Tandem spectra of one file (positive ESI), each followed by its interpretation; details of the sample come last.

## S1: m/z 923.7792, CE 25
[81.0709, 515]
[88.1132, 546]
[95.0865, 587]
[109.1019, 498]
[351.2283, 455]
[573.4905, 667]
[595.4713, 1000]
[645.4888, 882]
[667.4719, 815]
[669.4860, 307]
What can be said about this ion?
By mass alone: 109.1019 C8H13+, 95.0865 C7H11+, 88.1132 C5H14N+, 81.0709 C6H9+. The spectrum may be mixed. Elutes at 952 s.

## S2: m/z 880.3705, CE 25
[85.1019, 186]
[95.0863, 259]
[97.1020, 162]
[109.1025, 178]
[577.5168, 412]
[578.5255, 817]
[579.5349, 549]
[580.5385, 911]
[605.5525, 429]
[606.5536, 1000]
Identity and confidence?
By mass alone: 109.1025 C8H13+, 97.1020 C7H13+, 95.0863 C7H11+, 85.1019 C6H13+. The spectrum may be mixed. Elutes at 1059 s.

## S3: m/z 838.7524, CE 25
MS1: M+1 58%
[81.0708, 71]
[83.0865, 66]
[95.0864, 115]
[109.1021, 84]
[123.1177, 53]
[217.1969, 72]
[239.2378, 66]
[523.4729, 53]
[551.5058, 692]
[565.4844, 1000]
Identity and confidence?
By mass alone: 123.1177 C9H15+, 109.1021 C8H13+, 95.0864 C7H11+, 83.0865 C6H11+, 81.0708 C6H9+. Elutes at 937 s.

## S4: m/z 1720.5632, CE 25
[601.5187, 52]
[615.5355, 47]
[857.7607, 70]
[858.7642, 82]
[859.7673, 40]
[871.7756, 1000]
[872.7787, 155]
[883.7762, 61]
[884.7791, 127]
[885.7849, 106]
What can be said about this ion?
Ion formula probably C108H208NaO12+. This ion alone may not settle the call. Some main peaks are unassigned, so the spectrum may be mixed. Elutes at 1050 s.

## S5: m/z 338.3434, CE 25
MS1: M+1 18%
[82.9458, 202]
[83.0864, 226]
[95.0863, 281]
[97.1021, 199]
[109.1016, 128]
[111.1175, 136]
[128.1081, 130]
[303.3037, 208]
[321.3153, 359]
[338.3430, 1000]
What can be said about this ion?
The ion is C22H44NO+. Elutes at 883 s.

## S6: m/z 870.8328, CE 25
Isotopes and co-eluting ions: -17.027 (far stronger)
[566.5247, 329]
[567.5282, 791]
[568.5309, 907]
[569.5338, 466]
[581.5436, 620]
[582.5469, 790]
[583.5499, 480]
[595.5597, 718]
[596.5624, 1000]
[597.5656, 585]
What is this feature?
Ion formula probably C57H108NO4+. This ion alone may not settle the call. Elutes at 1049 s.
Fragment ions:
569.5338 C39H69O2+
583.5499 C40H71O2+
597.5656 C41H73O2+

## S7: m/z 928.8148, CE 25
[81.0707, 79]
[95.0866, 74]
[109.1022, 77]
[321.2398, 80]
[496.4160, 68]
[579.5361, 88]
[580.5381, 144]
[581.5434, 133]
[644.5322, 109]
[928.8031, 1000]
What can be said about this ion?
By mass alone: 109.1022 C8H13+, 95.0866 C7H11+, 81.0707 C6H9+. Elutes at 1001 s.

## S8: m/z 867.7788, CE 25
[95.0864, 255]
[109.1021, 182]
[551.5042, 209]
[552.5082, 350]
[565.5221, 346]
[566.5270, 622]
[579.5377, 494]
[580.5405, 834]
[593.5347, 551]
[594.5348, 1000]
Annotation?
By mass alone: 109.1021 C8H13+, 95.0864 C7H11+. The spectrum may be mixed. Elutes at 1113 s.

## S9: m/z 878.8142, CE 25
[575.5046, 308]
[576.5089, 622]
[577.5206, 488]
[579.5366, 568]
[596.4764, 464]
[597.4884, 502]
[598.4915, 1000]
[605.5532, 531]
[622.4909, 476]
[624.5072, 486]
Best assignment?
Unassigned. The spectrum may be mixed. Elutes at 989 s.

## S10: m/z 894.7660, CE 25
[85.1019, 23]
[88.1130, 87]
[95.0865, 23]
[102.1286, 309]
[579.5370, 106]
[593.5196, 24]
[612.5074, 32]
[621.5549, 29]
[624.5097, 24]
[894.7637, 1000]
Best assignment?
The ion is C56H102NaO6+. What was isolated is the M+1 isotope of that ion. The spectrum may be mixed. Elutes at 1019 s.

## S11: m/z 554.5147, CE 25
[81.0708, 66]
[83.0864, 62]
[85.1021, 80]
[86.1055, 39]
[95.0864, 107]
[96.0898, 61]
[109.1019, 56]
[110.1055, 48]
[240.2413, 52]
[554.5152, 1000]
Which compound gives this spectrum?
Formula candidates: C34H68NO4+ 0.33. By mass alone: 109.1019 C8H13+, 95.0864 C7H11+, 85.1021 C6H13+, 83.0864 C6H11+, 81.0708 C6H9+. Elutes at 1026 s.

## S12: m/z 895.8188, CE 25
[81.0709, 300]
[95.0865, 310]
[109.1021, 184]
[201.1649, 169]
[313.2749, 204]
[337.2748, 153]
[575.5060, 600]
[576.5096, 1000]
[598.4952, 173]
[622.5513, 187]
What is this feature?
By mass alone: 109.1021 C8H13+, 95.0865 C7H11+, 81.0709 C6H9+. The spectrum may be mixed. Elutes at 965 s.

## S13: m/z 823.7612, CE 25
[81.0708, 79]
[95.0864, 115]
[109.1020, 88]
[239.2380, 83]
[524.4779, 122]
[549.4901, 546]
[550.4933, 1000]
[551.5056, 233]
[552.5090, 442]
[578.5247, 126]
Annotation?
The ion is C51H100NO6+. What was isolated is the M+1 isotope of that ion. Elutes at 1075 s.

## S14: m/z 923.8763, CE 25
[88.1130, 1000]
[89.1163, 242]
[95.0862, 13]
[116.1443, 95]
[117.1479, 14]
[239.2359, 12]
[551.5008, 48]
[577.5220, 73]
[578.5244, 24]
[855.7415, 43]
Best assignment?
By mass alone: 116.1443 C7H18N+, 88.1130 C5H14N+. Elutes at 1026 s.

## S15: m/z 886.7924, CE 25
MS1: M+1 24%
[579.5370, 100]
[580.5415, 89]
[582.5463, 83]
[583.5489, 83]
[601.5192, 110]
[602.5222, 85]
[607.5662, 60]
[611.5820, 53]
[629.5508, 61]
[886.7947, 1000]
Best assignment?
Ion formula probably C55H106NaO6+. What was isolated is the M+1 isotope of that ion. Elutes at 1055 s.

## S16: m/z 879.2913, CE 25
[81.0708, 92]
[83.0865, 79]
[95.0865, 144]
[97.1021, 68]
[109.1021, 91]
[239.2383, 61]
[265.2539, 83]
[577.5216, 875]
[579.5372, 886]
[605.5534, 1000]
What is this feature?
By mass alone: 109.1021 C8H13+, 97.1021 C7H13+, 95.0865 C7H11+, 83.0865 C6H11+, 81.0708 C6H9+. Elutes at 1041 s.

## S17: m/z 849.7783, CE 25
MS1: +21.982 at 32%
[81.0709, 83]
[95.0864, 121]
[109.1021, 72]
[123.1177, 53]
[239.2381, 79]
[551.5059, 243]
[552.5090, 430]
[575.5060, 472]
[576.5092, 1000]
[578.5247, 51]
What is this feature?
The ion is C53H102NO6+. What was isolated is the M+1 isotope of that ion. Elutes at 1031 s.

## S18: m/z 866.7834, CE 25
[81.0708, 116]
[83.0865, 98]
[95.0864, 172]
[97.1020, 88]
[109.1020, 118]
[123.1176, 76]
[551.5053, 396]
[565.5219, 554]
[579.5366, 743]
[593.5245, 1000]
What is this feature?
The ion is C53H104NO7+. The spectrum may be mixed. Elutes at 1113 s.

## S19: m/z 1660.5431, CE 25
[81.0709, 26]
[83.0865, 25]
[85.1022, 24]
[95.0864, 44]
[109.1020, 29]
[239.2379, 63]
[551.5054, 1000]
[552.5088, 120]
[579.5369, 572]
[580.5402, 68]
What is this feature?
The ion is C106H204NaO10+. This ion alone may not settle the call. Some main peaks are unassigned, so the spectrum may be mixed. Elutes at 1043 s.

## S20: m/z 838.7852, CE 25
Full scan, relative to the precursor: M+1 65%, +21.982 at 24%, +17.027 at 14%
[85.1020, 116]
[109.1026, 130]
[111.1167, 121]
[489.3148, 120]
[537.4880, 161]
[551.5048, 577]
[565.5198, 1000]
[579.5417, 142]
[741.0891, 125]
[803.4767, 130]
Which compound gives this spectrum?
By mass alone: 109.1026 C8H13+, 85.1020 C6H13+. Elutes at 1006 s.

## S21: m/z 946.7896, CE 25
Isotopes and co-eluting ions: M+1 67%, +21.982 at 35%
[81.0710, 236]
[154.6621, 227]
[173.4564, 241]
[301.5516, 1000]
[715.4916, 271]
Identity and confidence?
The ion is C61H104NO6+. A better scan would help confirm this. Some main peaks are unassigned, so the spectrum may be mixed. Elutes at 946 s.

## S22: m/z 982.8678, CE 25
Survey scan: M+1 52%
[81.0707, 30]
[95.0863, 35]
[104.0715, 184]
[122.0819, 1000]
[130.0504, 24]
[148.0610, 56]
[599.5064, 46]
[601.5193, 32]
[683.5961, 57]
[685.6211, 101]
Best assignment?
By mass alone: 122.0819 C4H12NO3+, 104.0715 C4H10NO2+. Elutes at 1040 s.

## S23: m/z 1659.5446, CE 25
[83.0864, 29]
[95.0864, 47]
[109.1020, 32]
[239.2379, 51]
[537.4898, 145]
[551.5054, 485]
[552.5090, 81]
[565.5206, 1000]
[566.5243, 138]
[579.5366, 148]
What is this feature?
The ion is C104H204NO12+. This ion alone may not settle the call. Some main peaks are unassigned, so the spectrum may be mixed. Elutes at 1034 s.

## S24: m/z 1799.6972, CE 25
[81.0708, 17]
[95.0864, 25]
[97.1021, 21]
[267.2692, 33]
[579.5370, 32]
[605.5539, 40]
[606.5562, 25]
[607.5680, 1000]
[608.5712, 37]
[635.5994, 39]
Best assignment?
The ion is C114H224NO12+. This ion alone may not settle the call. Some main peaks are unassigned, so the spectrum may be mixed. Elutes at 1069 s.

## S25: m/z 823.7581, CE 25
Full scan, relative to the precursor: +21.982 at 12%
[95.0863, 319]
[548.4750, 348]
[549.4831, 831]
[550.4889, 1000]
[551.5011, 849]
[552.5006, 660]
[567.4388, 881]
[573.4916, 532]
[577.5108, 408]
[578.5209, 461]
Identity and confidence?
By mass alone: 95.0863 C7H11+. Elutes at 986 s.

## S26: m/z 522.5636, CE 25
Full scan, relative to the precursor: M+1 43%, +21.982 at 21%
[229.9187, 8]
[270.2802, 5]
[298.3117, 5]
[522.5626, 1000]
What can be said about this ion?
Ion formula probably C35H72NO+. Elutes at 918 s.

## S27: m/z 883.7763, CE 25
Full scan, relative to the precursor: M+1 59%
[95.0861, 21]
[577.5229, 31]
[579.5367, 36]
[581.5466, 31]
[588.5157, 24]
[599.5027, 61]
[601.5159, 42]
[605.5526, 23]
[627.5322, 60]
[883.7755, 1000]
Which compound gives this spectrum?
Ion formula probably C55H104NaO6+. Elutes at 961 s.

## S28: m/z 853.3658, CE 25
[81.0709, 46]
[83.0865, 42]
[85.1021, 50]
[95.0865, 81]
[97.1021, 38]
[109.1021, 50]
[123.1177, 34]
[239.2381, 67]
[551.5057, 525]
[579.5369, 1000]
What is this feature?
By mass alone: 109.1021 C8H13+, 95.0865 C7H11+. The spectrum may be mixed. Elutes at 1044 s.

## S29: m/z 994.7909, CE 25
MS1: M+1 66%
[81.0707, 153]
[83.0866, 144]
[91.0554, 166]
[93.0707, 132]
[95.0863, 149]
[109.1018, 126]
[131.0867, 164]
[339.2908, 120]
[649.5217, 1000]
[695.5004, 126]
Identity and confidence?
The ion is C65H104NO6+. Elutes at 957 s.

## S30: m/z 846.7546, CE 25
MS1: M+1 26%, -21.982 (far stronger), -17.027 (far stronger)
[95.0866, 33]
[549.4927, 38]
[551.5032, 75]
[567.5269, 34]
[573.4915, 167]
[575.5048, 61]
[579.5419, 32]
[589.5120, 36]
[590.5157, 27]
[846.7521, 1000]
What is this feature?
By mass alone: 95.0866 C7H11+. Elutes at 1036 s.

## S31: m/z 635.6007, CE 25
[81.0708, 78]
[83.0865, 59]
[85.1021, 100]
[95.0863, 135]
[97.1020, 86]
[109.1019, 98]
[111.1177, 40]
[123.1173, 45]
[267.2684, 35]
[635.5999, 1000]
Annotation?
Formula candidates: C41H79O4+ 0.86. Top candidate: [M+H]+ of C41H78O4. Assuming C41H79O4+: assigned ions: 123.1173 C9H15+, 111.1177 C8H15+, 109.1019 C8H13+, 97.1020 C7H13+, 95.0863 C7H11+, 85.1021 C6H13+, 83.0865 C6H11+, 81.0708 C6H9+. Elutes at 1069 s.

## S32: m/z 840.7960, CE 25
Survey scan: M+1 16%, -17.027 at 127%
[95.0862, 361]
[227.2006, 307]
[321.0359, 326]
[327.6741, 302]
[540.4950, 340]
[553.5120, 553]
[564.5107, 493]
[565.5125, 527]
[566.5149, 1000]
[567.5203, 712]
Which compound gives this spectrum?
The ion is C52H104NO6+. What was isolated is the M+2 isotope of that ion. Elutes at 1018 s.

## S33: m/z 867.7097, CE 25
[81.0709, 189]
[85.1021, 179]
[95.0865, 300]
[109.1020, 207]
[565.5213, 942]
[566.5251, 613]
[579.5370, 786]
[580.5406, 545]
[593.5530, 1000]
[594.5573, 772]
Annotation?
By mass alone: 109.1020 C8H13+, 95.0865 C7H11+, 85.1021 C6H13+, 81.0709 C6H9+. The spectrum may be mixed. Elutes at 1056 s.

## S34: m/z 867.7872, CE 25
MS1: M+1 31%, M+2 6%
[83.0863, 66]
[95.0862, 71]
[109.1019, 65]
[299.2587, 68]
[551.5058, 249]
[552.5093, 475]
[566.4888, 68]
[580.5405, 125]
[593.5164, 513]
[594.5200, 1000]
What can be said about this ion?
The ion is C53H104NO7+. What was isolated is the M+1 isotope of that ion. Elutes at 947 s.

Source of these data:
Sample origin: Mus musculus
Mass spectrometer: Thermo Q Exactive Plus Orbitrap
Method: positive mode, reversed phase C18
Material: liver
Genotype: LBP overexpression knock-in (LBP KI/KI)
Time: 16 weeks
Treatment: normal diet
Dataset: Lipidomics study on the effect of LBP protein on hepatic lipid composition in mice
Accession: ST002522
